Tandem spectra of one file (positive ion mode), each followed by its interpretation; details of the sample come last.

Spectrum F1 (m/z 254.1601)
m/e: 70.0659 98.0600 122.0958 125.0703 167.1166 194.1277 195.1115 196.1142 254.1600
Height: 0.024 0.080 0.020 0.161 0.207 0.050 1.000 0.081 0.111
ion: - [C5H8NO+] - [C6H9N2O+] [C9H15N2O+ (loss of C2H5N3O)] [C10H16N3O+ (loss of CH4N2O)] [C10H15N2O2+ (loss of CH5N3)] - [precursor]
Interpretation: Tentatively Verpacamide A, NC(N)=NCCCC1NC(=O)C2CCCN2C1=O or a related isomer (C11H19N5O2, [M+H]+). Class: Carboxylic acids and derivatives. Eluted at 0.5 min.
Ranked candidates for C11H19N5O2 [M+H]+: Verpacamide A, NC(N)=NCCCC1NC(=O)C2CCCN2C1=O: 59%; none of these: 41%

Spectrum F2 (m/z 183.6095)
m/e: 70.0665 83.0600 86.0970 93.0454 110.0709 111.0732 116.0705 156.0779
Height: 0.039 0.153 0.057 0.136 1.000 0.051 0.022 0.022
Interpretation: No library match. No formula scored well. Eluted at 0.6 min.

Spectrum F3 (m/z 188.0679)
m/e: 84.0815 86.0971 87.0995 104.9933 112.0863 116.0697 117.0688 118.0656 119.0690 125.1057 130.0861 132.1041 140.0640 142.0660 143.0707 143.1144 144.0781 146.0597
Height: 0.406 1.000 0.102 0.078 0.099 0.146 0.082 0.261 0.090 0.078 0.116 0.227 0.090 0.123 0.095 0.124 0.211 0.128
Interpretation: Best ion formula, uncertain: C9H11NNaO2+. A better scan would help confirm this. Much of the strong signal is not assigned to this ion. Eluted at 0.6 min.

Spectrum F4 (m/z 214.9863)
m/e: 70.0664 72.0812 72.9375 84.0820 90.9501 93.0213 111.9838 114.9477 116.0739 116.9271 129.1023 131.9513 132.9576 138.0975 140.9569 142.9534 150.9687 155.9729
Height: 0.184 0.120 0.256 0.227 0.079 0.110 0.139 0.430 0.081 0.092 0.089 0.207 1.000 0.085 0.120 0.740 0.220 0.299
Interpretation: Likely inorganic or metal-containing ion. Eluted at 0.9 min.

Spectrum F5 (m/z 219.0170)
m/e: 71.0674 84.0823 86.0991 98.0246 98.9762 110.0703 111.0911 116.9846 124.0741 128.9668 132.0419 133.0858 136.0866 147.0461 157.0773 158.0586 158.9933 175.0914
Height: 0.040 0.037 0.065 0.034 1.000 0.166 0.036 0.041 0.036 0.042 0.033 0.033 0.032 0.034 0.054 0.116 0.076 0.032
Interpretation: Likely inorganic or metal-containing ion. A better scan would help confirm this. Eluted at 0.9 min.

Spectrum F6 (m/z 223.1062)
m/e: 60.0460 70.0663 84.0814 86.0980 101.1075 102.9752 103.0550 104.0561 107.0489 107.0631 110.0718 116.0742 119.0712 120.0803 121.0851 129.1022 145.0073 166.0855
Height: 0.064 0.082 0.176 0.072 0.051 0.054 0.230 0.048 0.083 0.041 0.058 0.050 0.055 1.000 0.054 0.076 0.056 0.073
ion: - [C4H8N+] [C5H10N+] - - - [C8H7+] - [C7H7O+] - - - [C5H11O3+] [C8H10N+] - - - [C9H12NO2+ (loss of C2H3NO)]
Interpretation: Likely Glycyl-phenylalanine, NCC(=O)NC(Cc1ccccc1)C(=O)O or a close isomer (C11H14N2O3, [M+H]+). Class: Carboxylic acids and derivatives. Eluted at 0.9 min.
Ranked candidates for C11H14N2O3 [M+H]+: Glycyl-phenylalanine, NCC(=O)NC(Cc1ccccc1)C(=O)O: 78%; none of these: 22%

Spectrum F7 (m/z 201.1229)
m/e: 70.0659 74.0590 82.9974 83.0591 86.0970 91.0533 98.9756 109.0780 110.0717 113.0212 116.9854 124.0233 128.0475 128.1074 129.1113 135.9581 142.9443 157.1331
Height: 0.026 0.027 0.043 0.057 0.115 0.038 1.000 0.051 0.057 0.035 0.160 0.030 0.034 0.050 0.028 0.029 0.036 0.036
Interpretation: Best ion formula, uncertain: C9H17N2O3+. This spectrum alone may not be enough to confirm it. Much of the strong signal is not assigned to this ion. Eluted at 0.9 min.

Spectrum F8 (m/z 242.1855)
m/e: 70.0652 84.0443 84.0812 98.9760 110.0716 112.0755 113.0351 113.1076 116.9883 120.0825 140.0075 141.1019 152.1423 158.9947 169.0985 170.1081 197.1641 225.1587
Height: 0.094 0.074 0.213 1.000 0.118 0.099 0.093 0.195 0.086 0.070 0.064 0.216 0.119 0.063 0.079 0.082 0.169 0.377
ion: [C4H8N+] [C4H6NO+] [C5H10N+] - [C5H8N3+] [C6H10NO+] [C4H5N2O2+] [C6H13N2+] - - - [C7H13N2O+] [C10H18N+ (loss of C2H6N2O2)] - - - [C11H21N2O+ (loss of CH3NO)] [C12H21N2O2+ (loss of NH3)]
Interpretation: Best ion formula, uncertain: C12H24N3O2+. Eluted at 1.0 min.

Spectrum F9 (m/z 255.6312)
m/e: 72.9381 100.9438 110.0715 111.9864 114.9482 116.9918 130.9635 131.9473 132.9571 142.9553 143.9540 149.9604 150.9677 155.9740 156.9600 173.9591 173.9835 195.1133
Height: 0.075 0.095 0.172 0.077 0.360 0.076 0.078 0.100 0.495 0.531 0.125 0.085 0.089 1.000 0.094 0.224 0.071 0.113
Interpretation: Likely inorganic or metal-containing ion. Eluted at 1.2 min.

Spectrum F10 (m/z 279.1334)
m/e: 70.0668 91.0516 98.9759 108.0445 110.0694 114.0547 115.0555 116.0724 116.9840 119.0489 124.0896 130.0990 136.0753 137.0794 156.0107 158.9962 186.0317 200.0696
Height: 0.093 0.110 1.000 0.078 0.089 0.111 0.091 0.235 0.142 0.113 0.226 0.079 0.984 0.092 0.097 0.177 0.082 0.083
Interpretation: Composition C14H19N2O4+; not identified further. Much of the strong signal is not assigned to this ion. Eluted at 1.3 min.

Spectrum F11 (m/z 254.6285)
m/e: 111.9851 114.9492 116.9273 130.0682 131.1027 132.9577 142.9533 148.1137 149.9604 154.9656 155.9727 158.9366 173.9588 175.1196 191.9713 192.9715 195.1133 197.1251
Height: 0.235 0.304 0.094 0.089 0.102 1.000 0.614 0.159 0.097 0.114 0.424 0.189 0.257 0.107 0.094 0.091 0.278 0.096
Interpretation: Likely inorganic or metal-containing ion. Eluted at 1.5 min.

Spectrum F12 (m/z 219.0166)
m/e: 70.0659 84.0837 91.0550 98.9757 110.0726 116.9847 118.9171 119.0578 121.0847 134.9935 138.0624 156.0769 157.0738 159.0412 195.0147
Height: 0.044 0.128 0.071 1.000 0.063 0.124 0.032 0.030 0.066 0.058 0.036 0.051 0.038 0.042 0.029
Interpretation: Likely inorganic or metal-containing ion. A better scan would help confirm this. Eluted at 1.6 min.

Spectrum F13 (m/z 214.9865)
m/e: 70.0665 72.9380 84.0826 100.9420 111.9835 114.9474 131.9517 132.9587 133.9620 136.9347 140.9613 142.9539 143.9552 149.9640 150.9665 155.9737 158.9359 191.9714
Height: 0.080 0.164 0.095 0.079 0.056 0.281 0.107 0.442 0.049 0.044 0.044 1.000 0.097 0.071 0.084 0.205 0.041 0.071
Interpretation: Likely inorganic or metal-containing ion. Eluted at 1.7 min.

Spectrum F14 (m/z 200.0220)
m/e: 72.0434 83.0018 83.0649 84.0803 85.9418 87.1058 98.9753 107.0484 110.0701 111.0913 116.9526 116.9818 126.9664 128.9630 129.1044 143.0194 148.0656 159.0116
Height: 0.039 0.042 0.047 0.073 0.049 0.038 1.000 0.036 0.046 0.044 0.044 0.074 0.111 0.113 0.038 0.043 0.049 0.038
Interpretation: Likely inorganic or metal-containing ion. Eluted at 1.7 min.

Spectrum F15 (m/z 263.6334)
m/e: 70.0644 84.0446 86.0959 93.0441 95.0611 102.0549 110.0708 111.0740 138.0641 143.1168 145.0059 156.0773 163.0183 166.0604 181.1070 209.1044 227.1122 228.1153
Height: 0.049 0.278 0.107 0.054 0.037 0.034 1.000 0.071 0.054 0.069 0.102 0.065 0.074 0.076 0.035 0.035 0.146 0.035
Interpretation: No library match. No formula scored well. Eluted at 1.8 min.

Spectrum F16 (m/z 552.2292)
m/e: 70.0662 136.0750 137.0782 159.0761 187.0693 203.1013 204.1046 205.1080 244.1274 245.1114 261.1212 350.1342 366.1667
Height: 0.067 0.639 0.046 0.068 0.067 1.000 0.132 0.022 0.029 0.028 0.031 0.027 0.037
ion: [C4H8N+] [C8H10NO+] - [C6H11N2O3+] - [C8H15N2O4+] - - - - - - -
Interpretation: Tentatively CC(NC(=O)C(N)CC(=O)O)C(=O)NC(Cc1ccc(O)cc1)C(=O)N1CCCC1C(=O)NC(CO)C(=O)O or a related isomer (C24H33N5O10, [M+H]+). Eluted at 1.9 min.
Ranked candidates for C24H33N5O10 [M+H]+: CC(NC(=O)C(N)CC(=O)O)C(=O)NC(Cc1ccc(O)cc1)C(=O)N1CCCC1C(=O)NC(CO)C(=O)O: 24%; NCC(=O)NC(CCC(=O)O)C(=O)NC(Cc1ccc(O)cc1)C(=O)N1CCCC1C(=O)NC(CO)C(=O)O (in silico): 3%; none of these: 73%

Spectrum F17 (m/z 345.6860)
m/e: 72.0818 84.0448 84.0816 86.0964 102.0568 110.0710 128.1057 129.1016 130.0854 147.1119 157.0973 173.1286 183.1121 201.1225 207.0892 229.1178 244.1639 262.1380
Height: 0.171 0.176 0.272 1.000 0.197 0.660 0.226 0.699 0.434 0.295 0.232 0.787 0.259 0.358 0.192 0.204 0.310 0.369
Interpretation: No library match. No formula scored well. Small ions: 86.0964 C5H12N+, 84.0816 C5H10N+, 84.0448 C4H6NO+, 72.0818 C4H10N+. Often a marker: 86.0964 (leucine or isoleucine immonium), 84.0816 (lysine or pipecolate immonium), 84.0448 (glutamate or glutamine fragment); isomers are possible. Eluted at 2.0 min.

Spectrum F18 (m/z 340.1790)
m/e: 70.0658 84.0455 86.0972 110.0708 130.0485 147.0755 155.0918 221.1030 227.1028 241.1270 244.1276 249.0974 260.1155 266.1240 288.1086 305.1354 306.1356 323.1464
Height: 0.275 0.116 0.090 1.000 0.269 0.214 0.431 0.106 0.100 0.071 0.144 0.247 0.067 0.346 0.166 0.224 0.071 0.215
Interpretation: Likely metal adduct ion. Eluted at 2.0 min.

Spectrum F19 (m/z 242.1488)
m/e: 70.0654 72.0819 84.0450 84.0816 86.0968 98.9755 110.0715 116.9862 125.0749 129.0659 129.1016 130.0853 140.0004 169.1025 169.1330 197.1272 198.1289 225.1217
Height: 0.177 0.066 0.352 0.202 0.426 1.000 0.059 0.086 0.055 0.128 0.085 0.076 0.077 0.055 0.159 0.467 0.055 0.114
ion: [C4H8N+] [C4H10N+] [C4H6NO+] [C5H10N+] [C5H12N+] - [C5H8N3+] - - [C5H9N2O2+] [C6H13N2O+] [C6H12NO2+] - - [C9H17N2O+ (loss of C2H3NO2)] [C10H17N2O2+ (loss of CH3NO)] - [C11H17N2O3+ (loss of NH3)]
Interpretation: Likely formula C11H19N3O3 ([M+H]+, ion C11H20N3O3+). Eluted at 2.0 min.
Ranked candidates for C11H19N3O3 [M+H]+: CC(C)CC1NC(=O)C(CCC(N)=O)NC1=O: 51%; 3-(5-butan-2-yl-3,6-dioxopiperazin-2-yl)propanamide, CCC(C)C1NC(=O)C(CCC(N)=O)NC1=O (in silico): 3%; none of these: 46%

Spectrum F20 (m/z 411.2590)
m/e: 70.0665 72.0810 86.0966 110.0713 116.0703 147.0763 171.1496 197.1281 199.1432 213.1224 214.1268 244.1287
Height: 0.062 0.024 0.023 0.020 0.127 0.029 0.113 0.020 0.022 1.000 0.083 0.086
ion: - - - - [C5H10NO2+] - [C9H19N2O+] - - [C10H17N2O3+] - [C10H18N3O4+]
Interpretation: Likely CC(C)C(N)C(=O)NC(C(=O)N1CCCC1C(=O)N1CCCC1C(=O)O)C(C)C or a close isomer (C20H34N4O5, [M+H]+). Eluted at 2.1 min.
Ranked candidates for C20H34N4O5 [M+H]+: CC(C)C(N)C(=O)NC(C(=O)N1CCCC1C(=O)N1CCCC1C(=O)O)C(C)C: 76%; none of these: 24%

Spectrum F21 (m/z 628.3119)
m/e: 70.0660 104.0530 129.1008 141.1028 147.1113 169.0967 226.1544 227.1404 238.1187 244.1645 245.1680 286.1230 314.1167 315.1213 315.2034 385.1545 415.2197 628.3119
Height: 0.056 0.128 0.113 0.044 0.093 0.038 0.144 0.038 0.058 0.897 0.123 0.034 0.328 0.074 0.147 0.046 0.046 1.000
ion: [C4H8N+] [C4H10NS+] - [C7H13N2O+] - [C8H13N2O2+] [C11H20N3O2+] - [C11H16N3O3+] [C11H22N3O3+] - - - - - [C16H25N4O5S+] - [precursor]
Interpretation: Likely formula C27H45N7O8S ([M+H]+, ion C27H46N7O8S+). Eluted at 2.1 min.
Ranked candidates for C27H45N7O8S [M+H]+: CSCCC(NC(=O)C(C)NC(=O)C1CCC(=O)N1)C(=O)NC(C)C(=O)N1CCCC1C(=O)NC(CCCCN)C(=O)O (in silico): 19%; none of these: 81%

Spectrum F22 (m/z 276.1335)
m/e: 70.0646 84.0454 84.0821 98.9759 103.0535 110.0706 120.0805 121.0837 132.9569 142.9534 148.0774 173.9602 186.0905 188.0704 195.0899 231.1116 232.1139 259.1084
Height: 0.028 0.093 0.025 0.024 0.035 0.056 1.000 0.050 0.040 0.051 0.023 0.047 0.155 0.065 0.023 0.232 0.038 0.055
ion: - [C4H6NO+] - - - [C5H8N3+] [C8H10N+] - - - - - [C12H12NO+ (loss of C2H6N2O2)] [C11H10NO2+ (loss of C3H8N2O)] - [C13H15N2O2+ (loss of CH3NO)] - [C14H15N2O3+ (loss of NH3)]
Interpretation: Tentatively Cyclo(S-Phe-S-Gln), NC(=O)CCC1NC(=O)C(Cc2ccccc2)NC1=O or a related isomer (C14H17N3O3, [M+H]+). Class: Carboxylic acids and derivatives. Eluted at 2.1 min.
Ranked candidates for C14H17N3O3 [M+H]+: Cyclo(S-Phe-S-Gln), NC(=O)CCC1NC(=O)C(Cc2ccccc2)NC1=O: 63%; none of these: 37%

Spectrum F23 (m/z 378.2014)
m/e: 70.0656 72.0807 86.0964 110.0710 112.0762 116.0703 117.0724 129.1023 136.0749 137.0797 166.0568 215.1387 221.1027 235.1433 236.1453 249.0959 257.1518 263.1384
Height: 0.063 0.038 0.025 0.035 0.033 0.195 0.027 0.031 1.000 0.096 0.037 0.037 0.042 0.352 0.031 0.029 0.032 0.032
ion: [C4H8N+] - - - - [C5H10NO2+] - - [C8H10NO+] - - - - [C13H19N2O2+] - - - -
Interpretation: Likely Tyr-Val-Pro, CC(C)C(NC(=O)C(N)Cc1ccc(O)cc1)C(=O)N1CCCC1C(=O)O or a close isomer (C19H27N3O5, [M+H]+). Eluted at 2.1 min.
Ranked candidates for C19H27N3O5 [M+H]+: Tyr-Val-Pro, CC(C)C(NC(=O)C(N)Cc1ccc(O)cc1)C(=O)N1CCCC1C(=O)O: 76%; none of these: 24%

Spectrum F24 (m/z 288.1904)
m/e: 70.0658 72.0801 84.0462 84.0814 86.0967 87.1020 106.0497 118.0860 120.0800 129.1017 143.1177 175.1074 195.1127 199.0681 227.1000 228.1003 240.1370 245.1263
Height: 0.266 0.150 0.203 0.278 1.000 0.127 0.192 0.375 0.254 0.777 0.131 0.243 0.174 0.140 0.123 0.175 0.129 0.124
ion: [C4H8N+] [C4H10N+] - [C5H10N+] [C5H12N+] - [C3H8NO3+] [C5H12NO2+] [C8H10N+] [C6H13N2O+] [C7H15N2O+] [C7H15N2O3+] [C10H15N2O2+ (loss of C3H11NO2)] - - - - -
Interpretation: Likely formula C13H25N3O4 ([M+H]+, ion C13H26N3O4+). Class: Polypeptides. A better scan would help confirm this. Eluted at 2.1 min.
Ranked candidates for C13H25N3O4 [M+H]+: Leu-Gly-Val, CC(C)CC(N)C(=O)NCC(=O)NC(C(=O)O)C(C)C: 25%; Ile-Gly-Val, CCC(C)C(N)C(=O)NCC(=O)NC(C(=O)O)C(C)C: 15%; none of these: 60%

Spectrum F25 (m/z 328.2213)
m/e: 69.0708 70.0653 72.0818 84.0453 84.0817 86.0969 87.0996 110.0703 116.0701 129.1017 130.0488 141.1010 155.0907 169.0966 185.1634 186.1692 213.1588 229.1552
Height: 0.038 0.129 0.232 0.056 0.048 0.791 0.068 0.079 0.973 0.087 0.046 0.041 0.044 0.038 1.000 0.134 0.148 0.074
ion: - [C4H8N+] [C4H10N+] [C4H6NO+] [C5H10N+] [C5H12N+] - [C5H8N3+] [C5H10NO2+] [C6H13N2O+] [C5H8NO3+] [C7H13N2O+] - - [C10H21N2O+] - [C11H21N2O2+] [C11H21N2O3+ (loss of C5H9NO)]
Interpretation: Tentatively Leu-Val-Pro, CC(C)CC(N)C(=O)NC(C(=O)N1CCCC1C(=O)O)C(C)C or a related isomer (C16H29N3O4, [M+H]+). Class: Carboxylic acids and derivatives. Eluted at 2.2 min.
Ranked candidates for C16H29N3O4 [M+H]+: Ile-Val-Pro, CCC(C)C(N)C(=O)NC(C(=O)N1CCCC1C(=O)O)C(C)C: 10%; Val-Ile-Pro, CCC(C)C(NC(=O)C(N)C(C)C)C(=O)N1CCCC1C(=O)O: 8%; Leu-Val-Pro, CC(C)CC(N)C(=O)NC(C(=O)N1CCCC1C(=O)O)C(C)C: 6%; Val-Leu-Pro, CC(C)CC(NC(=O)C(N)C(C)C)C(=O)N1CCCC1C(=O)O: 4%; none of these: 72%

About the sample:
Acquired on: impact
This injection: setting: static 24-well plate, 37 C; time: 72 h; run type: medium control; medium: LB
Project: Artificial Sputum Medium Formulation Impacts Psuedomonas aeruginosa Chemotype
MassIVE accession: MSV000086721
